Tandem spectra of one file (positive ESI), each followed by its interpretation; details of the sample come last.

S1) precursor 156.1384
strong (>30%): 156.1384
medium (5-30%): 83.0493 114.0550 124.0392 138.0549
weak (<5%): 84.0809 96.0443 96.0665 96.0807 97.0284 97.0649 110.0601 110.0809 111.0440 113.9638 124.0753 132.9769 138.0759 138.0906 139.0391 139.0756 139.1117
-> The ion is C9H18NO+. Elutes at 0.9 min.

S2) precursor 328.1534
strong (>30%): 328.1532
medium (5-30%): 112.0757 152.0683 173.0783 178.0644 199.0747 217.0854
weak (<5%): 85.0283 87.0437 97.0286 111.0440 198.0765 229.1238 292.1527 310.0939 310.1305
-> Fragments with one fitting formula: 112.0757 C6H10NO+, 111.0440 C6H7O2+, 87.0437 C4H7O2+, 85.0283 C4H5O2+. Elutes at 1.0 min.

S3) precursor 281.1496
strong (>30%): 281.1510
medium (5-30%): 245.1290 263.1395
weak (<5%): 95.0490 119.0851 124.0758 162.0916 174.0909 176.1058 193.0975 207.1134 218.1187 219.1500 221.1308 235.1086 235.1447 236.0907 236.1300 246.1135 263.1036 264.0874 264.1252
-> The ion is C14H21N2O4+. A better scan would help confirm this. Confidence 0.93. Elutes at 1.8 min.
Peak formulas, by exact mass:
  281.1510 = C14H21N2O4+ (precursor)
  263.1395 = C14H19N2O3+
  246.1135 = C14H16NO3+
  245.1290 = C14H17N2O2+
  235.1447 = C13H19N2O2+
  235.1086 = C12H15N2O3+
  219.1500 = C13H19N2O+
  207.1134 = C11H15N2O2+
  193.0975 = C10H13N2O2+
  174.0909 = C11H12NO+
  162.0916 = C10H12NO+
  124.0758 = C7H10NO+
  119.0851 = C9H11+
  95.0490 = C6H7O+

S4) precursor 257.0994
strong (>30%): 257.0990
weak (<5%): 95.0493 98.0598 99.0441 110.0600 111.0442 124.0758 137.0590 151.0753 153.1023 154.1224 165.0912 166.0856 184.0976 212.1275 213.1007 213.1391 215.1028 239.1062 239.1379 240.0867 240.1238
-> Fragments with one fitting formula: 153.1023 C8H13N2O+, 124.0758 C7H10NO+, 110.0600 C6H8NO+, 99.0441 C5H7O2+, 98.0598 C5H8NO+, 95.0493 C6H7O+. Elutes at 2.1 min.

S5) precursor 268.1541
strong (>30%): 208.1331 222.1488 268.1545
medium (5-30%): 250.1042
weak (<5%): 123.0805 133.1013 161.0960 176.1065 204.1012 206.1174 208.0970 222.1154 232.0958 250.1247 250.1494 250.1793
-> Ion C14H22NO4+, likely [M+H]+ of C14H21NO4; structure open. Confidence 0.83. Elutes at 3.3 min.
Peak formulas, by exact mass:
  268.1545 = C14H22NO4+ (precursor)
  222.1488 = C13H20NO2+
  208.1331 = C12H18NO2+
  208.0970 = C11H14NO3+
  206.1174 = C12H16NO2+
  204.1012 = C12H14NO2+
  176.1065 = C11H14NO+
  123.0805 = C8H11O+

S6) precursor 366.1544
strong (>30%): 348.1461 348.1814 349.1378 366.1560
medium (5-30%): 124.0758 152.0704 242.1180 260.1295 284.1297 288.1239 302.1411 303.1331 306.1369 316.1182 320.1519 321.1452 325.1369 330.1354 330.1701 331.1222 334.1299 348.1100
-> Tentative composition C18H24NO7+. A better scan would help confirm this. Elutes at 3.3 min.

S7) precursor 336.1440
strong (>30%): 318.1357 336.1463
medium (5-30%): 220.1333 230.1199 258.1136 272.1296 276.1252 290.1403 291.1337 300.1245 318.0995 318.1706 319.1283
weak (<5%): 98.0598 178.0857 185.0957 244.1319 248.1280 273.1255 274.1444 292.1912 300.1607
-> The ion is C17H22NO6+. This ion alone may not settle the call. Elutes at 3.6 min.

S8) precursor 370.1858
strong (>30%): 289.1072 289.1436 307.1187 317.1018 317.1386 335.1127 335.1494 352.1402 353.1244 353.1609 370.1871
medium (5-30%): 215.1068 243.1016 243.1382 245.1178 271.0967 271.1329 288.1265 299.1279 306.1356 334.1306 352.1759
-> The ion is C18H28NO7+. Confidence 1.00. Elutes at 3.7 min.
Peak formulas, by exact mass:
  370.1871 = C18H28NO7+ (precursor)
  352.1759 = C18H26NO6+
  335.1494 = C18H23O6+
  317.1386 = C18H21O5+
  307.1187 = C16H19O6+
  299.1279 = C18H19O4+
  289.1436 = C17H21O4+
  289.1072 = C16H17O5+
  271.1329 = C17H19O3+
  271.0967 = C16H15O4+
  245.1178 = C15H17O3+
  243.1382 = C16H19O2+
  243.1016 = C15H15O3+

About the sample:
Source given for the study: environmental samples
Mass spectrometer: Q Exactive
Study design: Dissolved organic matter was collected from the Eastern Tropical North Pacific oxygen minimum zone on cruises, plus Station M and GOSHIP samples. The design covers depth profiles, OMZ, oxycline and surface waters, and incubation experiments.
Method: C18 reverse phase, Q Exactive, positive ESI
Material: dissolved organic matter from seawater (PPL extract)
Extract: solid phase extraction (PPL), methanol
Project: Lab ETNP 2017 and 2018
Tags: DOM, marine metabolomes
